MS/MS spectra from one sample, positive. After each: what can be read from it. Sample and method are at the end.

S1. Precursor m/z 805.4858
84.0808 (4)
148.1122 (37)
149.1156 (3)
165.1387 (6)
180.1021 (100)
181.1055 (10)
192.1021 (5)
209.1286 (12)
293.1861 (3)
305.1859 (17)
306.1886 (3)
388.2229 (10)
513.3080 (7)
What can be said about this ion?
Small ions: 165.1387 C10H17N2+, 148.1122 C10H14N+. RT = 3.9 min

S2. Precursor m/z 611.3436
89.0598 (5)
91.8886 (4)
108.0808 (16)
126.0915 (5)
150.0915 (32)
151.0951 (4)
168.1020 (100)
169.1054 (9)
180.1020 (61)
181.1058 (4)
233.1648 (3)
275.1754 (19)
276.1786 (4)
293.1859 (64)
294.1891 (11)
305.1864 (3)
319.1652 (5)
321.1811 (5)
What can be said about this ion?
Tentative composition C33H47N4O7+. Likely class: Tetrapyrroles and derivatives. RT = 3.9 min.
Peak formulas, by exact mass: 108.0808 C7H10N+; 126.0915 C7H12NO+; 150.0915 C9H12NO+; 168.1020 C9H14NO2+; 180.1020 C10H14NO2+; 275.1754 C16H23N2O2+; 293.1859 C16H25N2O3+; 319.1652 C17H23N2O4+; 321.1811 C17H25N2O4+

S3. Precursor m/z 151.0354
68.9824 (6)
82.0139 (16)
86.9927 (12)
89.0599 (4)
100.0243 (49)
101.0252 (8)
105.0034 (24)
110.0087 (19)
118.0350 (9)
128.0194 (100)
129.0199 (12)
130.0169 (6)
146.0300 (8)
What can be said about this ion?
Reads as magnesium adduct ion (MgC5H7N2O2+). RT = 3.9 min

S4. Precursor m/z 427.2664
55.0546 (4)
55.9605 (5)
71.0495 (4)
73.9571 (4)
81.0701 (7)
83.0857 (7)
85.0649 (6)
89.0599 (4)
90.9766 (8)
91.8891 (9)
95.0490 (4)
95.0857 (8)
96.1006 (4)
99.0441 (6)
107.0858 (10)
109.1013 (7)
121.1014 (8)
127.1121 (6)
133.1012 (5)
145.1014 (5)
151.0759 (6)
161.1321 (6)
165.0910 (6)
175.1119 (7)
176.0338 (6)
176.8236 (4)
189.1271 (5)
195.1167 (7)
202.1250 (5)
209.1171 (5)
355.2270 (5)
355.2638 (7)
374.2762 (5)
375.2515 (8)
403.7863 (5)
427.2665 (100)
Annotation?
Tentative composition C21H40NaO7+. Another ion of the same compound would help confirm this. RT = 4.0 min.
Peak formulas, by exact mass: 55.0546 C4H7+; 71.0495 C4H7O+; 81.0701 C6H9+; 83.0857 C6H11+; 85.0649 C5H9O+; 89.0599 C4H9O2+; 95.0490 C6H7O+; 95.0857 C7H11+; 99.0441 C5H7O2+; 107.0858 C8H11+; 109.1013 C8H13+; 121.1014 C9H13+; 127.1121 C8H15O+; 133.1012 C10H13+; 145.1014 C11H13+; 151.0759 C9H11O2+; 161.1321 C12H17+; 165.0910 C10H13O2+; 175.1119 C12H15O+; 189.1271 C13H17O+; 195.1167 C15H15+; 209.1171 C12H17O3+; 427.2665 C21H40NaO7+ precursor

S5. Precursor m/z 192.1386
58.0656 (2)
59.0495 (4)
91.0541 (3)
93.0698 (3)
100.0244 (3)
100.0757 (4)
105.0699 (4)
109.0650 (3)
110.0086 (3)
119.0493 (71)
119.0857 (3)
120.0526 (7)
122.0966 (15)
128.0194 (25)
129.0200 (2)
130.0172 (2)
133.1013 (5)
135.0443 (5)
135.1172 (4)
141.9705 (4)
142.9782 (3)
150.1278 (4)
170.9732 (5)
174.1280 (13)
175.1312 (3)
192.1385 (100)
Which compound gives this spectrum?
C12H18NO+; most likely C12H17NO as [M+H]+. No structure assigned. RT = 4.0 min.
Peak formulas, by exact mass: 59.0495 C3H7O+; 100.0757 C5H10NO+ (C7H8 lost); 105.0699 C8H9+ (C4H9NO lost); 119.0493 C8H7O+ (C4H11N lost); 122.0966 C8H12N+ (C4H6O lost); 133.1013 C10H13+ (C2H5NO lost); 135.1172 C10H15+ (C2H3NO lost); 150.1278 C10H16N+ (C2H2O lost); 174.1280 C12H16N+ (H2O lost); 192.1385 C12H18NO+ precursor
Candidates for C12H17NO [M+H]+, with the chance of each: DEET, CCN(CC)C(=O)c1cccc(C)c1 36%; N,N-diethyl-4-methylbenzamide, CCN(CC)C(=O)c1ccc(C)cc1 7%; something else 57%

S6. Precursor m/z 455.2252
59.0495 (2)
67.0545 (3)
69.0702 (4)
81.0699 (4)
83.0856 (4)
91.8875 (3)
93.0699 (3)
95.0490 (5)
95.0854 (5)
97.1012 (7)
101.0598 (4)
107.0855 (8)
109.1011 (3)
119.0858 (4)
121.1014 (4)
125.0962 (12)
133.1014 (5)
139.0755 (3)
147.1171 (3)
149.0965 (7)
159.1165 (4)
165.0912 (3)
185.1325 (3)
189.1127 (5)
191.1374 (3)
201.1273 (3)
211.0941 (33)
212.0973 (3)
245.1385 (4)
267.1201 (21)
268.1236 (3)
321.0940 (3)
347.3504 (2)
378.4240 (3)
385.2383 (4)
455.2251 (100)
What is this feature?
Tentative composition C21H36NaO9+. RT = 4.0 min.
Peak formulas, by exact mass: 59.0495 C3H7O+; 67.0545 C5H7+; 69.0702 C5H9+; 81.0699 C6H9+; 83.0856 C6H11+; 93.0699 C7H9+; 95.0490 C6H7O+; 95.0854 C7H11+; 97.1012 C7H13+; 101.0598 C5H9O2+; 107.0855 C8H11+; 109.1011 C8H13+; 119.0858 C9H11+; 121.1014 C9H13+; 125.0962 C8H13O+; 133.1014 C10H13+; 139.0755 C8H11O2+; 147.1171 C11H15+; 149.0965 C10H13O+; 159.1165 C12H15+; 165.0912 C10H13O2+; 185.1325 C14H17+; 189.1127 C9H17O4+; 201.1273 C14H17O+; 211.0941 C9H16NaO4+; 245.1385 C12H21O5+; 267.1201 C12H20NaO5+; 455.2251 C21H36NaO9+ precursor

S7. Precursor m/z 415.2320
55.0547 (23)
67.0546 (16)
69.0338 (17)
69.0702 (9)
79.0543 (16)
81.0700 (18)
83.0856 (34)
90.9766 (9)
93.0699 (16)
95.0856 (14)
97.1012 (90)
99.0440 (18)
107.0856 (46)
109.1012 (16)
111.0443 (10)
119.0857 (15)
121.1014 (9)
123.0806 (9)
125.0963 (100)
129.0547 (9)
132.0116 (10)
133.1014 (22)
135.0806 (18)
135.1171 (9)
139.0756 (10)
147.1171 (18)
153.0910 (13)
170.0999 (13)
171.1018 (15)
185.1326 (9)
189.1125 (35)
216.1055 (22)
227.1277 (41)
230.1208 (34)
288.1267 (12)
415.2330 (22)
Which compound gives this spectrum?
Tentative composition C21H35O8+. RT = 4.0 min.
Peak formulas, by exact mass: 55.0547 C4H7+; 67.0546 C5H7+; 69.0338 C4H5O+; 69.0702 C5H9+; 79.0543 C6H7+; 81.0700 C6H9+; 83.0856 C6H11+; 93.0699 C7H9+; 95.0856 C7H11+; 97.1012 C7H13+; 99.0440 C5H7O2+; 107.0856 C8H11+; 109.1012 C8H13+; 111.0443 C6H7O2+; 119.0857 C9H11+; 121.1014 C9H13+; 123.0806 C8H11O+; 125.0963 C8H13O+; 129.0547 C6H9O3+; 133.1014 C10H13+; 135.0806 C9H11O+; 135.1171 C10H15+; 139.0756 C8H11O2+; 147.1171 C11H15+; 153.0910 C9H13O2+; 171.1018 C9H15O3+; 185.1326 C14H17+; 189.1125 C9H17O4+; 227.1277 C12H19O4+; 415.2330 C21H35O8+ precursor

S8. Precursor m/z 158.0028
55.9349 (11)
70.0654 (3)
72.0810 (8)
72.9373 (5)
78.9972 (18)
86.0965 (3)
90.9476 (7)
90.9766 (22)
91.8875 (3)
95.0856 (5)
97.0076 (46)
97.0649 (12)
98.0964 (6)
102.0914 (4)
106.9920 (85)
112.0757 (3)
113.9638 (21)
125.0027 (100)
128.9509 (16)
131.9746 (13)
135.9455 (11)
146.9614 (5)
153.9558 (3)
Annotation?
Unassigned. RT = 4.0 min

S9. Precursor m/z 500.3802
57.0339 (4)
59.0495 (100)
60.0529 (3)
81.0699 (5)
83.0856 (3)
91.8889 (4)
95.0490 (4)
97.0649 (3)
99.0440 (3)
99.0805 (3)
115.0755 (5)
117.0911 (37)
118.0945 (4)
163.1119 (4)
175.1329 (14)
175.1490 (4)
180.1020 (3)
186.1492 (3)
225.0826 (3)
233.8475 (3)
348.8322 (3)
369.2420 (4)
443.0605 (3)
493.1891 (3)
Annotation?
[M+NH4]+ of C24H50O9; best candidate, uncertain: PPG (8), CC(O)COC(C)COC(C)COC(C)COC(C)COC(C)COC(C)COC(C)CO. Likely class: Organooxygen compounds. RT = 4.0 min.
Peak formulas, by exact mass: 59.0495 C3H7O+; 81.0699 C6H9+; 115.0755 C6H11O2+; 117.0911 C6H13O2+; 175.1329 C9H19O3+; 175.1490 C13H19+
Candidates for C24H50O9 [M+NH4]+, with the chance of each: PPG (8), CC(O)COC(C)COC(C)COC(C)COC(C)COC(C)COC(C)COC(C)CO 69%; CC(O)COC(C)COC(C)COC(C)COCC(C)OCC(C)OCC(C)OCC(C)O 6%; something else 25%

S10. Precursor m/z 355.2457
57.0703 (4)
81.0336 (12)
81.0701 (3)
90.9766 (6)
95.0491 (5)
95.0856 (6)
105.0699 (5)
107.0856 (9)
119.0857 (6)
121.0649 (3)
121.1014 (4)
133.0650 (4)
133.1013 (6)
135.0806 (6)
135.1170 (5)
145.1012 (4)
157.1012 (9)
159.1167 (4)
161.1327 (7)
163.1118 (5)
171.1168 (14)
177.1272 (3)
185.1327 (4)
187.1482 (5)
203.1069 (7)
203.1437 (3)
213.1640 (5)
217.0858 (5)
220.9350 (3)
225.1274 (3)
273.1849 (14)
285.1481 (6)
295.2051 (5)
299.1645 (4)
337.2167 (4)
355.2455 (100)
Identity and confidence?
Small ions: 171.1168 C13H15+, 161.1327 C12H17+, 159.1167 C12H15+, 157.1012 C12H13+, 145.1012 C11H13+, 135.1170 C10H15+, 135.0806 C9H11O+, 133.1013 C10H13+, 121.1014 C9H13+, 121.0649 C8H9O+, 119.0857 C9H11+, 107.0856 C8H11+, 105.0699 C8H9+, 95.0856 C7H11+, 95.0491 C6H7O+, 81.0701 C6H9+, 81.0336 C5H5O+, 57.0703 C4H9+. RT = 4.0 min

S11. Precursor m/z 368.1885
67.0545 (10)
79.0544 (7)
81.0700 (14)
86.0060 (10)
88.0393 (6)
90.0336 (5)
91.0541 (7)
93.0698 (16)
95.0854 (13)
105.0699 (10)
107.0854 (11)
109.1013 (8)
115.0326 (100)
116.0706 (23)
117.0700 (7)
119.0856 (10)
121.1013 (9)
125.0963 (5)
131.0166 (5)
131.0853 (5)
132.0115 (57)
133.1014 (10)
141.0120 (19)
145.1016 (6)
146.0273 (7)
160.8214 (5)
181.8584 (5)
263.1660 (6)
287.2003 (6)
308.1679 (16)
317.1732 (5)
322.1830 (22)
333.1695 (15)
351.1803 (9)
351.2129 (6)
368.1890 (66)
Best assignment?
C19H30NO4S+; most likely C19H29NO4S as [M+H]+. No structure assigned. A better scan would help confirm this. RT = 4.1 min.
Peak formulas, by exact mass: 67.0545 C5H7+; 79.0544 C6H7+; 81.0700 C6H9+; 86.0060 C3H4NS+; 88.0393 C3H6NO2+; 90.0336 C6H4N+; 91.0541 C7H7+; 93.0698 C7H9+; 95.0854 C7H11+; 105.0699 C8H9+; 107.0854 C8H11+; 109.1013 C8H13+; 116.0706 C5H10NO2+; 117.0700 C9H9+; 119.0856 C9H11+; 121.1013 C9H13+; 125.0963 C8H13O+; 131.0166 C5H7O2S+; 131.0853 C10H11+; 132.0115 C4H6NO2S+; 133.1014 C10H13+; 145.1016 C11H13+; 146.0273 C5H8NO2S+; 287.2003 C19H27O2+ (H3NO2S lost); 308.1679 C17H26NO2S+ (C2H4O2 lost); 322.1830 C18H28NO2S+ (CH2O2 lost); 368.1890 C19H30NO4S+ precursor

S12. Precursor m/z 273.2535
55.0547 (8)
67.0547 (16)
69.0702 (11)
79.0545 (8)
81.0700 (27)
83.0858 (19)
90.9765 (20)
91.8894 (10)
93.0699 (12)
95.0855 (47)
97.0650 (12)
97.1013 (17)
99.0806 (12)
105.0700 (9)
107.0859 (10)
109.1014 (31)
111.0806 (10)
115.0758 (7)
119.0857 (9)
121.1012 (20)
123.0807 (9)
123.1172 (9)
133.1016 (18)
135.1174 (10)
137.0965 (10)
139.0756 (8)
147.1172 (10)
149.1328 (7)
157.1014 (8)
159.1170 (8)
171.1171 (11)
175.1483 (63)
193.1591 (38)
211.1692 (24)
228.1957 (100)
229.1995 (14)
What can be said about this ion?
Formula candidates: C15H33N2O2+, score 0.17. Neutral losses: C2H7N to 228.1957. Small ions: 115.0758 C6H11O2+, 99.0806 C6H11O+, 97.1013 C7H13+, 95.0855 C7H11+, 83.0858 C6H11+, 81.0700 C6H9+, 69.0702 C5H9+, 67.0547 C5H7+, 55.0547 C4H7+. RT = 4.1 min

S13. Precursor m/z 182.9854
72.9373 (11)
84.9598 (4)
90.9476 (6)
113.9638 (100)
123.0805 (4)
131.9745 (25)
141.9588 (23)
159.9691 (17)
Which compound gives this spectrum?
Reads as inorganic or metal-containing ion. RT = 4.1 min

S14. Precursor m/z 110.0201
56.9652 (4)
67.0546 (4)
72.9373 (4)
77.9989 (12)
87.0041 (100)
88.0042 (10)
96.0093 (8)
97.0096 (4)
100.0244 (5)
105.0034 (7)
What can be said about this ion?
Reads as magnesium adduct ion (MgC2H4N3O+). A better scan would help confirm this. RT = 4.1 min

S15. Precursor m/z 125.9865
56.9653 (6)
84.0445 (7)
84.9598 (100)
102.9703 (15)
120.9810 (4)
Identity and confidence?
Reads as calcium adduct ion (CaC3H4NO2+). RT = 4.1 min

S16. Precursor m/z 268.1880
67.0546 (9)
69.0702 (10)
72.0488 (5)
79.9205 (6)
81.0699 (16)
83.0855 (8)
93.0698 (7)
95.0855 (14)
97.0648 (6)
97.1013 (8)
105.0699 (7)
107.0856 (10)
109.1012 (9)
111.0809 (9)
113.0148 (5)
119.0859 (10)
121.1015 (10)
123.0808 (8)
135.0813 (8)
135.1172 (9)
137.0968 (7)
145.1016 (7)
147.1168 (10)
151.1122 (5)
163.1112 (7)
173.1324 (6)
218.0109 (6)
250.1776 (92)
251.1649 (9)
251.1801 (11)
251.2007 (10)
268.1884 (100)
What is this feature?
Formula candidates: C13H27NNaO3+, score 0.33. Neutral losses: H2O to 250.1776. Small ions: 97.1013 C7H13+, 83.0855 C6H11+, 69.0702 C5H9+, 67.0546 C5H7+. RT = 4.1 min
